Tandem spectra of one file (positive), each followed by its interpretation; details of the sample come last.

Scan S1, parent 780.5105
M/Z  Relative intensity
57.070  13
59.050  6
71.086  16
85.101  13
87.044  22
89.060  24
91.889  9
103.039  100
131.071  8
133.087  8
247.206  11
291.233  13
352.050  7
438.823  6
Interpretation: [M+NH4]+ of C39H70O14; a weak lead is CCCCCCCCCc1ccc(OCCOCCOCCOCCOCCOCCOCCOCCOCCOCCOCCOCC(=O)O)cc1 or something close to it. Likely class: Phenol ethers. Confidence 0.52. RT 347 s.
Possible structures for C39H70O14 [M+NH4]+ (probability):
- CCCCCCCCCc1ccc(OCCOCCOCCOCCOCCOCCOCCOCCOCCOCCOCCOCC(=O)O)cc1, p=43%
- CCC(C)CCC(CC)c1ccc(OCCOCCOCCOCCOCCOCCOCCOCCOCCOCCOCCOCC(=O)O)cc1, p=6%
- none of these, p=51%
Assigned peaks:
- 57.070: C4H9+
- 59.050: C3H7O+
- 71.086: C5H11+
- 85.101: C6H13+
- 87.044: C4H7O2+
- 89.060: C4H9O2+
- 103.039: C4H7O3+
- 131.071: C6H11O3+
- 133.087: C6H13O3+
- 247.206: C17H27O+
- 291.233: C19H31O2+

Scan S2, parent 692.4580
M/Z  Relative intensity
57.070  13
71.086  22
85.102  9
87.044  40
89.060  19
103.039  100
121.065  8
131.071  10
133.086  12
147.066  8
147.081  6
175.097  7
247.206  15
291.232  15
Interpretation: [M+NH4]+ of C35H62O12; a weak lead is CCCCCCCCCc1ccc(OCCOCCOCCOCCOCCOCCOCCOCCOCCOCC(=O)O)cc1 or something close to it. Confidence 0.53. RT 350 s.
Possible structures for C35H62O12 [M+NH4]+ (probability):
- CCCCCCCCCc1ccc(OCCOCCOCCOCCOCCOCCOCCOCCOCCOCC(=O)O)cc1, p=42%
- CCC(C)CCC(CC)c1ccc(OCCOCCOCCOCCOCCOCCOCCOCCOCCOCC(=O)O)cc1, p=6%
- none of these, p=52%
Assigned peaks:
- 57.070: C4H9+
- 71.086: C5H11+
- 85.102: C6H13+
- 87.044: C4H7O2+
- 89.060: C4H9O2+
- 103.039: C4H7O3+
- 121.065: C8H9O+
- 131.071: C6H11O3+
- 133.086: C6H13O3+
- 147.066: C6H11O4+
- 147.081: C10H11O+
- 175.097: C8H15O4+
- 247.206: C17H27O+
- 291.232: C19H31O2+

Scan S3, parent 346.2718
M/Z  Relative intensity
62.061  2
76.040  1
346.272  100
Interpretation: A weak lead: NAE 18:2, C20H37NO2, [M+Na]+. Another ion of the same compound would help confirm this. Confidence 0.64. RT 355 s.
Assigned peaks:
- 62.061: C2H8NO+
- 76.040: C2H6NO2+
- 346.272: C20H37NNaO2+ (precursor)

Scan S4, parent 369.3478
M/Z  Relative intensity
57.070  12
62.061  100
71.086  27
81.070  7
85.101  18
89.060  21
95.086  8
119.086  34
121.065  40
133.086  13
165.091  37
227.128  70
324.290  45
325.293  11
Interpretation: Best ion formula, uncertain: C22H45N2O2+. Confidence 0.58. RT 355 s.
Assigned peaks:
- 57.070: C4H9+
- 62.061: C2H8NO+
- 71.086: C5H11+
- 81.070: C6H9+
- 85.101: C6H13+
- 95.086: C7H11+
- 119.086: C9H11+
- 121.065: C8H9O+
- 165.091: C10H13O2+
- 324.290: C20H38NO2+ loss of C2H7N

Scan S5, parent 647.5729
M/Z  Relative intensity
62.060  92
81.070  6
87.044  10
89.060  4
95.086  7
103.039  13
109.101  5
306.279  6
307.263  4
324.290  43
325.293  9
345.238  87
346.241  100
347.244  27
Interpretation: Best ion formula, uncertain: C40H75N2O4+. RT 357 s.

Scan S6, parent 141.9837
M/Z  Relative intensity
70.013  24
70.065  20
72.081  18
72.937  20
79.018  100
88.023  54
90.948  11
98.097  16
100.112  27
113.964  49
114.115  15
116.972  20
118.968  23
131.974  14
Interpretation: By mass alone: 79.018 C5H3O+. No confident formula. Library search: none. RT 363 s.

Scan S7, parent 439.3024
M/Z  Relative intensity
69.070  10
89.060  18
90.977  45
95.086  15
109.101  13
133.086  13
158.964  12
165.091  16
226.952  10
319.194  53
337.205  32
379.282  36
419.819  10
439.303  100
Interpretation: Precursor loses C2H4O2 to 379.282. By mass alone: 133.086 C6H13O3+, 109.101 C8H13+, 95.086 C7H11+, 89.060 C4H9O2+, 69.070 C5H9+. Often a marker: 133.086 (polyethylene glycol unit), 89.060 (polyethylene glycol unit); isomers are possible. No confident formula. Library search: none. RT 374 s.

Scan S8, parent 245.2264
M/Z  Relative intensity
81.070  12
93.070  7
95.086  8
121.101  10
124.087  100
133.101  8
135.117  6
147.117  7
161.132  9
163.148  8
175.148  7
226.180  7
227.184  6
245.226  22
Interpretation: The ion is C18H29+. Much of the strong signal is not assigned to this ion. RT 378 s.

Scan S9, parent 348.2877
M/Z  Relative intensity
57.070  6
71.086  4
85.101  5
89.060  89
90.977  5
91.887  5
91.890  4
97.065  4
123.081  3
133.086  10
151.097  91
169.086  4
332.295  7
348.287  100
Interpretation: A weak lead: NAE 18:1, C20H39NO2, [M+Na]+. Another ion of the same compound would help confirm this. Confidence 0.66. RT 378 s.
Assigned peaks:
- 57.070: C4H9+
- 71.086: C5H11+
- 85.101: C6H13+
- 348.287: C20H39NNaO2+ (precursor)

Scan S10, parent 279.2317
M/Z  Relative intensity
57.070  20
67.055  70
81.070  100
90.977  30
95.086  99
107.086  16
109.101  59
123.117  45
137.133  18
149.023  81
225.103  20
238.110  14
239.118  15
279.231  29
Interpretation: A weak lead: FA 18:2;O, C18H32O3, [M+H-H2O]+. Confidence 0.53. RT 381 s.
Assigned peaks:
- 57.070: C4H9+
- 67.055: C5H7+
- 81.070: C6H9+
- 95.086: C7H11+
- 107.086: C8H11+
- 109.101: C8H13+
- 123.117: C9H15+
- 137.133: C10H17+
- 279.231: C18H31O2+ (precursor)

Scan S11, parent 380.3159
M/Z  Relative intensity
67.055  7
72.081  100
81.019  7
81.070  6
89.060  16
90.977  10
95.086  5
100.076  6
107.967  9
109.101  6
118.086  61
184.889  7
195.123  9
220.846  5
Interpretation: A weak lead: FA 18:2 amide of norvaline, C23H41NO3, [M+H]+. Confidence 0.59. RT 388 s.
Assigned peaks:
- 67.055: C5H7+
- 72.081: C4H10N+
- 81.070: C6H9+
- 95.086: C7H11+
- 100.076: C5H10NO+
- 109.101: C8H13+
- 118.086: C5H12NO2+

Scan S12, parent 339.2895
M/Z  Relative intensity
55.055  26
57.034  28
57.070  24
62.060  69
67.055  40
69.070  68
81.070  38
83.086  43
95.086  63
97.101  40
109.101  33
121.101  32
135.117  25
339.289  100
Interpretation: The ion is C21H39O3+. Confidence 1.00. RT 397 s.
Assigned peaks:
- 55.055: C4H7+
- 57.034: C3H5O+
- 57.070: C4H9+
- 67.055: C5H7+
- 69.070: C5H9+
- 81.070: C6H9+
- 83.086: C6H11+
- 95.086: C7H11+
- 97.101: C7H13+
- 109.101: C8H13+
- 121.101: C9H13+
- 135.117: C10H15+
- 339.289: C21H39O3+ (precursor)

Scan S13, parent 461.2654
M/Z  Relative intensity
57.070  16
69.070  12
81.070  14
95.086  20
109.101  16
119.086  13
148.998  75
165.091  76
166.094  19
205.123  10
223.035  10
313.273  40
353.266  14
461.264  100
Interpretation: [M+Na]+ of C21H43O7P; a weak lead is CCCCCCCCCCCCCCCC(=O)OCC(O)COP(=O)(O)OCC or something close to it. Confidence 0.51. RT 400 s.
Possible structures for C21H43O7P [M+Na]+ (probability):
- CCCCCCCCCCCCCCCC(=O)OCC(O)COP(=O)(O)OCC, p=38%
- CCCCCCCCCCCCCCCC(=O)OCC(O)COP(=O)(OC)OC, p=23%
- none of these, p=39%
Assigned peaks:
- 57.070: C4H9+
- 69.070: C5H9+
- 81.070: C6H9+
- 95.086: C7H11+
- 109.101: C8H13+
- 119.086: C9H11+
- 148.998: C2H7NaO4P+
- 165.091: C10H13O2+
- 205.123: C13H17O2+
- 223.035: C5H13NaO6P+
- 313.273: C19H37O3+
- 353.266: C19H38NaO4+
- 461.264: C21H43NaO7P+ (precursor)

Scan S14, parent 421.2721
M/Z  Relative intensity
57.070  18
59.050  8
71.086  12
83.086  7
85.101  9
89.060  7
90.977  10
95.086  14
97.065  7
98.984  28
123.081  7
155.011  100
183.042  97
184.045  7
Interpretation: Best ion formula, uncertain: C21H42O6P+. Confidence 0.58. RT 422 s.
Assigned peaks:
- 57.070: C4H9+
- 59.050: C3H7O+
- 71.086: C5H11+
- 83.086: C6H11+
- 85.101: C6H13+
- 95.086: C7H11+
- 97.065: C6H9O+
- 98.984: H4O4P+
- 123.081: C8H11O+
- 155.011: C3H8O5P+
- 183.042: C5H12O5P+

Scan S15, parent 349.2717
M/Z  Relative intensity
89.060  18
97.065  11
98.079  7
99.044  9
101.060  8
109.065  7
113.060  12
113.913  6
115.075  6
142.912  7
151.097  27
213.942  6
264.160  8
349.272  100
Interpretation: C20H38NaO3+; most likely C20H38O3 as [M+Na]+. No structure assigned. Another ion of the same compound would help confirm this. Confidence 0.90. RT 424 s.
Assigned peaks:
- 97.065: C6H9O+
- 99.044: C5H7O2+
- 101.060: C5H9O2+
- 109.065: C7H9O+
- 113.060: C6H9O2+
- 115.075: C6H11O2+
- 349.272: C20H38NaO3+ (precursor)

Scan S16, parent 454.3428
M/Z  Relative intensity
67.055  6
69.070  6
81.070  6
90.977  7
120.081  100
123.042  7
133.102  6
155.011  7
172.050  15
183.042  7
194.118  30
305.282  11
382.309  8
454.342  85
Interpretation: Best ion formula, uncertain: C28H44N3O2+. Confidence 0.76. RT 430 s.
Assigned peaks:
- 67.055: C5H7+
- 69.070: C5H9+
- 81.070: C6H9+
- 120.081: C8H10N+
- 133.102: C10H13+
- 194.118: C11H16NO2+
- 305.282: C19H35N3+•
- 454.342: C28H44N3O2+ (precursor)

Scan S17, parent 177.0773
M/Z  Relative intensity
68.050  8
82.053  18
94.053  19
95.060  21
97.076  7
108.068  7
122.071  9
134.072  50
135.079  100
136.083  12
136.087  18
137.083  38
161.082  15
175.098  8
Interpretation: Best ion formula, uncertain: C8H9N4O+. Confidence 0.85. RT 457 s.
Assigned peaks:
- 68.050: C4H6N+
- 94.053: C5H6N2+•
- 95.060: C5H7N2+ loss of C3H2N2O
- 122.071: C6H8N3+ loss of C2HNO
- 134.072: C7H8N3+ loss of HNCO
- 135.079: C7H9N3+•

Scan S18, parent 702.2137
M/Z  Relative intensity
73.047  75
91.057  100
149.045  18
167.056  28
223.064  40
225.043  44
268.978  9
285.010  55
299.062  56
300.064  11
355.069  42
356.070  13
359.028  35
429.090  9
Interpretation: Reads as siloxane background ion. Confidence 0.95. RT 457 s.

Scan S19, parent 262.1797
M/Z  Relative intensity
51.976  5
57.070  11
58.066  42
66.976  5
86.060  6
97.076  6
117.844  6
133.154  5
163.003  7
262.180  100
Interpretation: Best ion formula, uncertain: C16H24NO2+. Confidence 0.66. RT 489 s.
Possible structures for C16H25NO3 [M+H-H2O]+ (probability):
- Axomadol, COc1cccc(C2(O)CC(O)CCC2CN(C)C)c1, p=22%
- none of these, p=78%
Assigned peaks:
- 57.070: C4H9+
- 58.066: C3H8N+
- 86.060: C4H8NO+
- 262.180: C16H24NO2+ (precursor)

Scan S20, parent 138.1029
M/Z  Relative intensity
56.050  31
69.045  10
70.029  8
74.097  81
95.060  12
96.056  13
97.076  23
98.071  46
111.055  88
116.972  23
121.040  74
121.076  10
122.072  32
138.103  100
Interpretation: The ion is C7H12N3+. A better scan would help confirm this. RT 495 s.

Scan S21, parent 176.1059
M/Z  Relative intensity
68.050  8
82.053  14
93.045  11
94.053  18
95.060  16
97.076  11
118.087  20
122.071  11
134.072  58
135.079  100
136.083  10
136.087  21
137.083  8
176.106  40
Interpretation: By mass alone: 137.083 C6H9N4+, 136.087 C7H10N3+, 134.072 C7H8N3+, 122.071 C6H8N3+, 68.050 C4H6N+. No confident formula. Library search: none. RT 495 s.

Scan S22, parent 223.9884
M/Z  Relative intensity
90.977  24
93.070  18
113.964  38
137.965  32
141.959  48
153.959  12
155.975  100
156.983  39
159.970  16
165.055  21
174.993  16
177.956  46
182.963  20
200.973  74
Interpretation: Reads as inorganic or metal-containing ion. Confidence 0.80. RT 588 s.

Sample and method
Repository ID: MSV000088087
